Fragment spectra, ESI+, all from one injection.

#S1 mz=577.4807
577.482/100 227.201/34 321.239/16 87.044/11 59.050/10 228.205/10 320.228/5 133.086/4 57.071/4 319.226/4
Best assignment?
By mass alone: 87.044 C4H7O2+, 59.050 C3H7O+, 57.071 C4H9+. Formula: undetermined. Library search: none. Eluted at 6.5 min.

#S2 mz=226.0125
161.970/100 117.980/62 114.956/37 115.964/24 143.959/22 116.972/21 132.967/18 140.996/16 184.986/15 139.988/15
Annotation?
Reads as inorganic or metal-containing ion. Eluted at 6.5 min.

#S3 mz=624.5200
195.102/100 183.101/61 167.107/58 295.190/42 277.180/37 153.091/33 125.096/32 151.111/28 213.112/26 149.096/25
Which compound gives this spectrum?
Tentative composition C37H70NO6+. Eluted at 6.5 min.
Fragment ions: 125.096 = C8H13O+; 149.096 = C10H13O+; 151.111 = C10H15O+; 153.091 = C9H13O2+; 167.107 = C10H15O2+; 183.101 = C10H15O3+; 195.102 = C11H15O3+; 213.112 = C11H17O4+; 277.180 = C17H25O3+; 295.190 = C17H27O4+

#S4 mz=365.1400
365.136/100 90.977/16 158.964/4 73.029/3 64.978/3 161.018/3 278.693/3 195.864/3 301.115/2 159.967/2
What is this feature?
By mass alone: 73.029 C3H5O2+. Formula: undetermined. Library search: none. Eluted at 6.8 min.

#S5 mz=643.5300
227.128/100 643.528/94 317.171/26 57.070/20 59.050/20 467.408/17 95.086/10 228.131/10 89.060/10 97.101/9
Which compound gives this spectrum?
Tentative composition C41H71O5+. Eluted at 6.7 min.
Fragment ions: 57.070 = C4H9+; 59.050 = C3H7O+; 95.086 = C7H11+; 97.101 = C7H13+; 227.128 = C12H19O4+; 467.408 = C29H55O4+; 643.528 = C41H71O5+ precursor

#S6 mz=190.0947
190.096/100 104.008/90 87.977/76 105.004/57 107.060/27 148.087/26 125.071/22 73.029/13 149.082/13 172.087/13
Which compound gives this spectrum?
By mass alone: 107.060 C6H7N2+. Formula: undetermined. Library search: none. Eluted at 6.7 min.

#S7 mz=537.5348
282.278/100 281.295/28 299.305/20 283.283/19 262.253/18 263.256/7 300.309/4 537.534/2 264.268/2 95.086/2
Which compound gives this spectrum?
Tentatively N-[2-(hexadecanoylamino)ethyl]hexadecanamide, CCCCCCCCCCCCCCCC(=O)NCCNC(=O)CCCCCCCCCCCCCCC or a related isomer (C34H68N2O2, [M+H]+). Class: Fatty Acyls. Eluted at 6.5 min.
Chance of each structure for C34H68N2O2 [M+H]+: 67% N-[2-(hexadecanoylamino)ethyl]hexadecanamide, CCCCCCCCCCCCCCCC(=O)NCCNC(=O)CCCCCCCCCCCCCCC; 33% none of these
Fragment ions: 262.253 = C18H32N+; 281.295 = C18H37N2+; 282.278 = C18H36NO+; 299.305 = C18H39N2O+; 537.534 = C34H69N2O2+ precursor

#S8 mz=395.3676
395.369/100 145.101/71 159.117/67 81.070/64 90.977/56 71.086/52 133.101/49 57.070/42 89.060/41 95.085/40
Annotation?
Ion C29H47+, likely [M+H-2H2O]+ of C29H50O2; structure open. Eluted at 6.7 min.
Fragment ions: 57.070 = C4H9+; 71.086 = C5H11+; 81.070 = C6H9+; 95.085 = C7H11+; 133.101 = C10H13+; 145.101 = C11H13+; 159.117 = C12H15+; 395.369 = C29H47+ precursor

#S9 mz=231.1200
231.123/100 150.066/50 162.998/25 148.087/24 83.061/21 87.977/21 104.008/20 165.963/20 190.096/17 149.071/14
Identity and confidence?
By mass alone: 83.061 C4H7N2+. Formula: undetermined. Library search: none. Eluted at 6.6 min.

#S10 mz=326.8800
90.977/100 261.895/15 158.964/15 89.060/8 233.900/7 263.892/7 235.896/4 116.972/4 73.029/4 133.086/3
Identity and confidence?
Reads as inorganic or metal-containing ion. Eluted at 6.5 min.

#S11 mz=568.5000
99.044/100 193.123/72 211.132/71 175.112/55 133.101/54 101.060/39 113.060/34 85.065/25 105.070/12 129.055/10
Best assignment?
By mass alone: 133.101 C10H13+, 105.070 C8H9+, 101.060 C5H9O2+. Formula: undetermined. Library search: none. Eluted at 6.6 min.

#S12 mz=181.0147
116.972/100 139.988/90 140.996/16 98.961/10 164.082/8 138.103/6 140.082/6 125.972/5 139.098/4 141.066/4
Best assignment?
Probably not a sample metabolite as such: nickel adduct ion, NiC6H9N3+. Eluted at 6.5 min.

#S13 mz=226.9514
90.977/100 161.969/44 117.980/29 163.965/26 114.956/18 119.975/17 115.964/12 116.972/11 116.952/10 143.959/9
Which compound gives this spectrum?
Reads as inorganic or metal-containing ion. Eluted at 6.7 min.

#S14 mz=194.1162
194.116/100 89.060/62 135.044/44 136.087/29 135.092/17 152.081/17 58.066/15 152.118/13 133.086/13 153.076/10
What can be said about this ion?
Tentative composition C11H16NO2+. This scan alone may not settle the call. Eluted at 6.6 min.

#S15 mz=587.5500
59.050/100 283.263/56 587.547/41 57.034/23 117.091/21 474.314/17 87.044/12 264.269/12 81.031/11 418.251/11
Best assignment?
Tentatively N-[2-(hexadecanoylamino)ethyl]octadecanamide, CCCCCCCCCCCCCCCCCC(=O)NCCNC(=O)CCCCCCCCCCCCCCC or a related isomer (C36H72N2O2, [M+Na]+). Another ion of the same compound would help confirm this. Eluted at 6.6 min.
Fragment ions: 57.034 = C3H5O+; 59.050 = C3H7O+; 81.031 = C3H6NaO+; 87.044 = C4H7O2+; 117.091 = C6H13O2+; 264.269 = C18H34N+; 283.263 = C18H35O2+; 587.547 = C36H72N2NaO2+ precursor

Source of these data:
Species: Homo sapiens
MS platform: Q Exactive
Study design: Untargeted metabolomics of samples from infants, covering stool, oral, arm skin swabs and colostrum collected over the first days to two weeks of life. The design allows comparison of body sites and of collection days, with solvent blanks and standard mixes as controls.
Time: day 2
Material: feces
Extract: ethanol-water (9:1)
Method: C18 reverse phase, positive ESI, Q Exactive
